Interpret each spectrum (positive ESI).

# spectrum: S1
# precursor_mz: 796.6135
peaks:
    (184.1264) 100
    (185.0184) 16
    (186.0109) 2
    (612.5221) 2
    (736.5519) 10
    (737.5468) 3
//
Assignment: Ion formula probably C46H85NO7P+. The selected precursor is its M+2 isotope peak. Elutes at 1202 s.

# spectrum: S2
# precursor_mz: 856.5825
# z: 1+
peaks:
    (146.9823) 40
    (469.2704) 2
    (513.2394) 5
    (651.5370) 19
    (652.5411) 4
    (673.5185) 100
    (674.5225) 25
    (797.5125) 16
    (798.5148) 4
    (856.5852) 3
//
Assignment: Tentatively the lipid PC 40:6 (C48H84NO8P, [M+Na]+). Confidence 0.61. Elutes at 1211 s.
Fragment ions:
  m/z 146.9823 C2H5NaO4P+
  m/z 513.2394 C27H39NaO6P+
  m/z 651.5370 C43H71O4+
  m/z 797.5125 C45H75NaO8P+ (C3H9N lost)
  m/z 856.5852 C48H84NNaO8P+ (precursor)

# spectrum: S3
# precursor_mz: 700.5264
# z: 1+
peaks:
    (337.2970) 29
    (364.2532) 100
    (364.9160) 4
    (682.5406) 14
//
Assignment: Ion formula probably C39H75NO7P+. A better scan would help confirm this. Confidence 0.80. Elutes at 1231 s.

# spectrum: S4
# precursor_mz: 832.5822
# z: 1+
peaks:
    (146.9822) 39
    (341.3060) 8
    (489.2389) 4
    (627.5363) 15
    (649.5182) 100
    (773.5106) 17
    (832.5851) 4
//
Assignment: Tentatively the lipid PC 38:4 (C46H84NO8P, [M+Na]+). Confidence 0.50. Elutes at 1245 s.
Fragment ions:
  m/z 146.9822 C2H5NaO4P+
  m/z 341.3060 C21H41O3+
  m/z 489.2389 C25H39NaO6P+
  m/z 627.5363 C41H71O4+
  m/z 773.5106 C43H75NaO8P+ (C3H9N lost)
  m/z 832.5851 C46H84NNaO8P+ (precursor)

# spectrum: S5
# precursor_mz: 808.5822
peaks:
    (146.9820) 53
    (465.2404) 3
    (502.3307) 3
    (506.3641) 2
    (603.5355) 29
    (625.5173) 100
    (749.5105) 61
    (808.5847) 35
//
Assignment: Ion formula probably C44H84NNaO8P+. Likely class: Glycerophospholipids. Confidence 0.64. Elutes at 1250 s.
Fragment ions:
  m/z 146.9820 C2H5NaO4P+
  m/z 749.5105 C41H75NaO8P+ (C3H9N lost)
  m/z 808.5847 C44H84NNaO8P+ (precursor)

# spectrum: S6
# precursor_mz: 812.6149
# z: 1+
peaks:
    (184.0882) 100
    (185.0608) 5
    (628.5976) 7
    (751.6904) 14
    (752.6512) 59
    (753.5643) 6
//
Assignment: Probably PC 38:3, C46H86NO8P, as [M+H]+. A better scan would help confirm this. Confidence 0.88. Elutes at 1254 s.
Fragment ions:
  m/z 185.0608 C12H9O2+

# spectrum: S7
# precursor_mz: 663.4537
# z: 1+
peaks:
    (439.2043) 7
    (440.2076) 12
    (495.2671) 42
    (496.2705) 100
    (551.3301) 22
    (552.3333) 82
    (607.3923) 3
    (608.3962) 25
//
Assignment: [M+H]+ of C42H63O4P, probably Tris(2,4-di-tert-butylphenyl)phosphate, CC(C)(C)c1ccc(OP(=O)(Oc2ccc(C(C)(C)C)cc2C(C)(C)C)Oc2ccc(C(C)(C)C)cc2C(C)(C)C)c(C(C)(C)C)c1. Elutes at 1266 s.

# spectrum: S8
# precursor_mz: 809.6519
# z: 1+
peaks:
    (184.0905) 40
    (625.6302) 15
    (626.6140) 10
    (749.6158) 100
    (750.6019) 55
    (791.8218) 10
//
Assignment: Ion formula probably C47H90N2O6P+. A better scan would help confirm this. Elutes at 1267 s.

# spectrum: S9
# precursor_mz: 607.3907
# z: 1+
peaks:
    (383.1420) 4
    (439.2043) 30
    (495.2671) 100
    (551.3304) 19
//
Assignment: Ion C38H56O4P+, likely [M+H]+ of C38H55O4P; structure open. Likely class: Organic phosphoric acids and derivatives. Confidence 0.88. Elutes at 1267 s.
Fragment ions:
  m/z 439.2043 C26H32O4P+ (C12H24 lost)
  m/z 495.2671 C30H40O4P+ (C8H16 lost)
  m/z 551.3304 C34H48O4P+ (C4H8 lost)
Candidates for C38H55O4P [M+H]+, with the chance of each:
  CC(C)(C)c1ccc(OP(=O)(Oc2ccc(C(C)(C)C)cc2C(C)(C)C)Oc2ccc(C(C)(C)C)cc2C(C)(C)C)cc1 (in silico), p=0.16
  (2-tert-butylphenyl) bis(2,4-ditert-butylphenyl) phosphate, CC(C)(C)c1ccc(OP(=O)(Oc2ccccc2C(C)(C)C)Oc2ccc(C(C)(C)C)cc2C(C)(C)C)c(C(C)(C)C)c1, p=0.04
  other, p=0.80

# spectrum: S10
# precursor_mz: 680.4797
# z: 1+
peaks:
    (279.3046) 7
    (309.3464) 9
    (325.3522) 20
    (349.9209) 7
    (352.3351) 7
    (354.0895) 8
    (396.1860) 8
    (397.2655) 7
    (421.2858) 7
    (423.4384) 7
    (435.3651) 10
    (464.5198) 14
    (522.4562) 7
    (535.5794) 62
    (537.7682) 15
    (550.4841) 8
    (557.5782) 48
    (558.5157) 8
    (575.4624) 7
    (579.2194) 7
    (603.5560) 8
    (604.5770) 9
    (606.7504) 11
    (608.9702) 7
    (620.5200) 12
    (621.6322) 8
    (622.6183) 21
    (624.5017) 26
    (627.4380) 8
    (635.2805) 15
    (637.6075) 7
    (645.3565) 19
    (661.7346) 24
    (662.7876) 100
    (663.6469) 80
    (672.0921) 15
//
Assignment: Ion formula probably C42H67NO4P+. Another ion of the same compound would help confirm this. Some main peaks are unassigned, so the spectrum may be mixed. Elutes at 1272 s.

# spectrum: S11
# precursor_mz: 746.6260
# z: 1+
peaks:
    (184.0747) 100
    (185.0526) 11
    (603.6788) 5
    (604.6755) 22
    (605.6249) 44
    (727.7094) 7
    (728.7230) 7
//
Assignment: Ion formula probably C42H86N2O6P+. The selected precursor is its M+1 isotope peak. Elutes at 1276 s.

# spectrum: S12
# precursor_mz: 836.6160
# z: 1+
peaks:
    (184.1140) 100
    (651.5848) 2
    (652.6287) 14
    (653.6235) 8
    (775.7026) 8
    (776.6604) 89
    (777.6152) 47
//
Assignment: Ion formula probably C48H87NO8P+. Some main peaks are unassigned, so the spectrum may be mixed. Elutes at 1278 s.

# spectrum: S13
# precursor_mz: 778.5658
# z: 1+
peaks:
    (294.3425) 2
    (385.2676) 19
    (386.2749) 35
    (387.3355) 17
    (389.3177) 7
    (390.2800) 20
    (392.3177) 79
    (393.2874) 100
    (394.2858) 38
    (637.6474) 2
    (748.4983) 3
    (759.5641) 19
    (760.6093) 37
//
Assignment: Ion formula probably C45H79NO7P+. The selected precursor is its M+2 isotope peak. Confidence 0.63. Elutes at 1291 s.

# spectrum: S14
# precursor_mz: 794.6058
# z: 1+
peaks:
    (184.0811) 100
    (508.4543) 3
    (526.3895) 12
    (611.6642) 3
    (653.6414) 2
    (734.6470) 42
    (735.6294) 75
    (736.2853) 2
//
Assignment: Ion formula probably C46H85NO7P+. Some main peaks are unassigned, so the spectrum may be mixed. Elutes at 1295 s.

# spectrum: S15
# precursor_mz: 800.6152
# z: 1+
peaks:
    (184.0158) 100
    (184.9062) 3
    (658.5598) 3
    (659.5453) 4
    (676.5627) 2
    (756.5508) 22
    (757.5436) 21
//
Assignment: Probably PE 40:2, C45H86NO8P, as [M+H]+. Confidence 0.70. Elutes at 1298 s.
Fragment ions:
  m/z 184.0158 C7H7NO3P+

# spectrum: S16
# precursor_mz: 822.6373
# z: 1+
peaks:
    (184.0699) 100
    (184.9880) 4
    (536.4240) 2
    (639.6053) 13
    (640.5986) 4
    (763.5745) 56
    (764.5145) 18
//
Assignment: Ion formula probably C48H89NO7P+. A better scan would help confirm this. Elutes at 1300 s.

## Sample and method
Species: Homo sapiens
MS platform: LTQ Velos ETD
Method: LC-MS/MS lipidomics positive mode
Material: blood plasma
Clinical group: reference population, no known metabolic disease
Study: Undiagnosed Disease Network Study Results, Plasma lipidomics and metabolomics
